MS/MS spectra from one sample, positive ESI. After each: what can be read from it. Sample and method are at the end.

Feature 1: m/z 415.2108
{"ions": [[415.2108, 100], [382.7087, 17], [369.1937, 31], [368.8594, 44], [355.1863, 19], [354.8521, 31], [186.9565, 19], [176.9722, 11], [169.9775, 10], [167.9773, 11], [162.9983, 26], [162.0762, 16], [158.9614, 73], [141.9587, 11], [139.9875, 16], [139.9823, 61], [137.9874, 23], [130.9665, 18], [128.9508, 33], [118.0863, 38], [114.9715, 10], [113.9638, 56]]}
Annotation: Fragments with one fitting formula: 118.0863 C5H12NO2+.

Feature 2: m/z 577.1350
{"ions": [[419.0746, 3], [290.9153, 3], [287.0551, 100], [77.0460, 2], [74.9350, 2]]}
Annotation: Tentative composition C30H25O12+.
Chance of each structure for C30H26O13 [M+H-H2O]+: Procyanidin, Oc1cc(O)c2c(c1)OC(c1ccc(O)c(O)c1)C(OC1(c3ccc(O)c(O)c3)Oc3cc(O)cc(O)c3C(O)C1O)C2 12%; other 88%
Peaks: 287.0551 C15H11O6+

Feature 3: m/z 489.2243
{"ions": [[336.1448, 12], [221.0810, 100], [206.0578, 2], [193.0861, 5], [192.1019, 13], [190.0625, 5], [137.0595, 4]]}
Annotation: Likely formula C25H32N2O8 ([M+H]+, ion C25H33N2O8+).
Peaks: 221.0810 C12H13O4+; 193.0861 C11H13O3+; 192.1019 C11H14NO2+

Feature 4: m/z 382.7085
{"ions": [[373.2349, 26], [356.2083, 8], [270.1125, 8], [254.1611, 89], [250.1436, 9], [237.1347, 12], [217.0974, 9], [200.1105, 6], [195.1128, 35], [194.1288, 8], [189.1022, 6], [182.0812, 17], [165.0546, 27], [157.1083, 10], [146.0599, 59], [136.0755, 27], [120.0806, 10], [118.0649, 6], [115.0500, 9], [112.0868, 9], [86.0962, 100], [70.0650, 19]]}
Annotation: Fragments with one fitting formula: 157.1083 C6H13N4O+, 136.0755 C8H10NO+, 120.0806 C8H10N+, 118.0649 C8H8N+, 115.0500 C4H7N2O2+, 112.0868 C5H10N3+, 86.0962 C5H12N+, 70.0650 C4H8N+.

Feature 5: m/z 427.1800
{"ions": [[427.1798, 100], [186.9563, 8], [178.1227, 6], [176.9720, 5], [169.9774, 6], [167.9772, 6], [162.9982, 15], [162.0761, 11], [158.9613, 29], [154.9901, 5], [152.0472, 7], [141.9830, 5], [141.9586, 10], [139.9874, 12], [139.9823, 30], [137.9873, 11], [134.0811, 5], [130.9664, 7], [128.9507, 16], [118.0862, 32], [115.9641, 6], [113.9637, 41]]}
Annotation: Fragments with one fitting formula: 162.0761 C6H12NO4+, 134.0811 C5H12NO3+, 118.0862 C5H12NO2+.

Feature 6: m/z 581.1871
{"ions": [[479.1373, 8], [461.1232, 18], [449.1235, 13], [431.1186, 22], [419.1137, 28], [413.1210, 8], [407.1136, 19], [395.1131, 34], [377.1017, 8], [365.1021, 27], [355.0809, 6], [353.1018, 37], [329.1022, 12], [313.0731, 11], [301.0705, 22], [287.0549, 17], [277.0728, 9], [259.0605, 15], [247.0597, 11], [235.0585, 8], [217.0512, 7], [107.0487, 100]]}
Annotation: The ion is C27H33O14+.
Chance of each structure for C27H34O15 [M+H-H2O]+: Phloretin + C-Hex, C-Hex, O=C(CCc1ccc(O)cc1)c1c(O)c(C2OC(CO)C(O)C(O)C2O)c(O)c(C2OC(CO)C(O)C(O)C2O)c1O 30%; other 70%
Peaks: 479.1373 C19H27O14+; 461.1232 C26H21O8+; 449.1235 C25H21O8+; 431.1186 C18H23O12+; 413.1210 C22H21O8+; 355.0809 C19H15O7+; 353.1018 C20H17O6+; 329.1022 C18H17O6+; 301.0705 C16H13O6+; 287.0549 C15H11O6+; 259.0605 C14H11O5+; 247.0597 C13H11O5+; 107.0487 C7H7O+

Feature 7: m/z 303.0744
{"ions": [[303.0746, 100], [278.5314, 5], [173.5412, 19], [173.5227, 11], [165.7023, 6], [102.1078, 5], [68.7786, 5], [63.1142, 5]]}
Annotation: The ion is C16H12N2NaO3+. Another ion of the same compound would help confirm this.

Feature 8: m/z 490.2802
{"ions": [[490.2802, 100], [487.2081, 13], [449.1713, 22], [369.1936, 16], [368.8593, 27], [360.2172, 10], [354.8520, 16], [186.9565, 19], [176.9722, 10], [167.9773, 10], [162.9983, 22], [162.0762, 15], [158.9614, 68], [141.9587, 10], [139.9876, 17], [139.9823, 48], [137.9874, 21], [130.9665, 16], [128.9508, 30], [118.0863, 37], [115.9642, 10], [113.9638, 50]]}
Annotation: Fragments with one fitting formula: 118.0863 C5H12NO2+.

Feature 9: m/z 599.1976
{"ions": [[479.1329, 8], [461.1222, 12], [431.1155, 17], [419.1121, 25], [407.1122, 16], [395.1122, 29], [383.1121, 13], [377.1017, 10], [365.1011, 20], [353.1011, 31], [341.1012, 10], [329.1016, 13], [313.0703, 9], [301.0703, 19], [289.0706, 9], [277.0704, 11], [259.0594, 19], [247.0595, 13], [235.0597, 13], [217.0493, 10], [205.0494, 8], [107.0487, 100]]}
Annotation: Likely Phloretin + C-Hex, C-Hex, O=C(CCc1ccc(O)cc1)c1c(O)c(C2OC(CO)C(O)C(O)C2O)c(O)c(C2OC(CO)C(O)C(O)C2O)c1O (C27H34O15, [M+H]+). Class: Linear 1,3-diarylpropanoids.
Chance of each structure for C27H34O15 [M+H]+: Phloretin + C-Hex, C-Hex, O=C(CCc1ccc(O)cc1)c1c(O)c(C2OC(CO)C(O)C(O)C2O)c(O)c(C2OC(CO)C(O)C(O)C2O)c1O 73%; O=C(CCc1cc(C2OC(CO)C(O)C(O)C2O)c(O)c(C2OC(CO)C(O)C(O)C2O)c1)c1c(O)cc(O)cc1O 4%; other 23%
Peaks: 479.1329 C26H23O9+; 419.1121 C24H19O7+; 341.1012 C19H17O6+; 329.1016 C18H17O6+; 313.0703 C17H13O6+; 301.0703 C16H13O6+; 289.0706 C15H13O6+; 277.0704 C14H13O6+; 259.0594 C14H11O5+; 247.0595 C13H11O5+; 235.0597 C12H11O5+; 217.0493 C12H9O4+; 205.0494 C11H9O4+; 107.0487 C7H7O+ hydroxybenzyl

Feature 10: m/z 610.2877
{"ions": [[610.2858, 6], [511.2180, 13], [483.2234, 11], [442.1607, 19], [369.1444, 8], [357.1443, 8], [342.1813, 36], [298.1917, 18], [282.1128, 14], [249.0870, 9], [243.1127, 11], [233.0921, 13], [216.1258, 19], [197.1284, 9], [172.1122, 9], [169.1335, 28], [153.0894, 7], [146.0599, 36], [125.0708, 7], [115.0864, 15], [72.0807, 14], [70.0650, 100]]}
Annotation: Likely formula C31H39N5O8 ([M+H]+, ion C31H40N5O8+).
Chance of each structure for C31H39N5O8 [M+H]+: CC(C)C(N)C(=O)N1CCCC1C(=O)NC1C(=O)NC(CO)C(=O)NC(C(=O)O)Cc2ccc(cc2)OC1c1ccccc1 (in silico) 11%; other 89%
Peaks: 610.2858 precursor; 511.2180 C26H31N4O7+ (loss of C5H9NO); 483.2234 C25H31N4O6+; 442.1607 C22H24N3O7+; 369.1444 C20H21N2O5+; 357.1443 C19H21N2O5+; 342.1813 C19H24N3O3+; 298.1917 C18H24N3O+; 282.1128 C17H16NO3+; 249.0870 C12H13N2O4+; 243.1127 C14H15N2O2+; 233.0921 C12H13N2O3+; 216.1258 C13H16N2O+•; 197.1284 C10H17N2O2+; 172.1122 C12H14N+; 169.1335 C9H17N2O+; 146.0599 C9H8NO+; 125.0708 C6H9N2O+; 115.0864 C5H11N2O+; 72.0807 C4H10N+; 70.0650 C4H8N+

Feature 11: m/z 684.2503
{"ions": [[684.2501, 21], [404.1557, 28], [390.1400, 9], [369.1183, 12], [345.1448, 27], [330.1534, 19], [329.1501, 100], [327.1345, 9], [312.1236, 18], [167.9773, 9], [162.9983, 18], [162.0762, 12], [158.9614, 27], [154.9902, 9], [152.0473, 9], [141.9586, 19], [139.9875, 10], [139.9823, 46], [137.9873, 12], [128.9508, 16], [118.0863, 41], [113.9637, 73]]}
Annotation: Fragments with one fitting formula: 162.0762 C6H12NO4+, 118.0863 C5H12NO2+.

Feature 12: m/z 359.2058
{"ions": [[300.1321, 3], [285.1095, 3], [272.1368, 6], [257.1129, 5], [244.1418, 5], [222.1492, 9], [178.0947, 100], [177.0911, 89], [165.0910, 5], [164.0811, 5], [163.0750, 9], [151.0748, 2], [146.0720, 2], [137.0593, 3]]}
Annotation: Tentative composition C21H28NO4+. What was isolated is the M+1 isotope of that ion.

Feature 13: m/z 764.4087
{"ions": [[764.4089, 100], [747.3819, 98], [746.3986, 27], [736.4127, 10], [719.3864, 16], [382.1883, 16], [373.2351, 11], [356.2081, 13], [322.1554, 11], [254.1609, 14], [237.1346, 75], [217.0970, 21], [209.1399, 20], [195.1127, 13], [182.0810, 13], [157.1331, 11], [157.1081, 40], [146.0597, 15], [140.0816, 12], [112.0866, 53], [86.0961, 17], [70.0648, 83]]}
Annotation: Neutral losses: CO to 736.4127, CH3NO to 719.3864. Fragments with one fitting formula: 157.1331 C8H17N2O+, 157.1081 C6H13N4O+, 140.0816 C6H10N3O+, 112.0866 C5H10N3+, 86.0961 C5H12N+, 70.0648 C4H8N+.

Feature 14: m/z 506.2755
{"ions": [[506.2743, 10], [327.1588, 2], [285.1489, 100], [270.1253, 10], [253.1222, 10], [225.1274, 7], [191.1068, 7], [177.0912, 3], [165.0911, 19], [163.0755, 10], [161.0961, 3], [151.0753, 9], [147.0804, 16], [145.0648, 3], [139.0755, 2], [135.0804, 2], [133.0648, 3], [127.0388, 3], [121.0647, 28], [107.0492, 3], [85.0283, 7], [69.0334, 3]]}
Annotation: Formula candidates: C27H40NO8+ 0.86. If C27H40NO8+: peaks explained: 285.1489 C18H21O3+, 253.1222 C17H17O2+, 225.1274 C16H17O+, 191.1068 C12H15O2+, 165.0911 C10H13O2+, 163.0755 C10H11O2+, 151.0753 C9H11O2+, 147.0804 C10H11O+, 121.0647 C8H9O+, 85.0283 C4H5O2+.

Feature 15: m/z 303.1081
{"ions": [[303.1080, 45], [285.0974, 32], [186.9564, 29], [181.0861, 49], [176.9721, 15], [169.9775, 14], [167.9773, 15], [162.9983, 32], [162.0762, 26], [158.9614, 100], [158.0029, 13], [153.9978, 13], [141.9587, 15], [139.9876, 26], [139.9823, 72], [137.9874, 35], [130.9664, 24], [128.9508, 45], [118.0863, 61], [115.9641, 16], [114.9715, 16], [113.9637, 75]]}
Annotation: Neutral losses: H2O to 285.0974. Fragments with one fitting formula: 118.0863 C5H12NO2+.
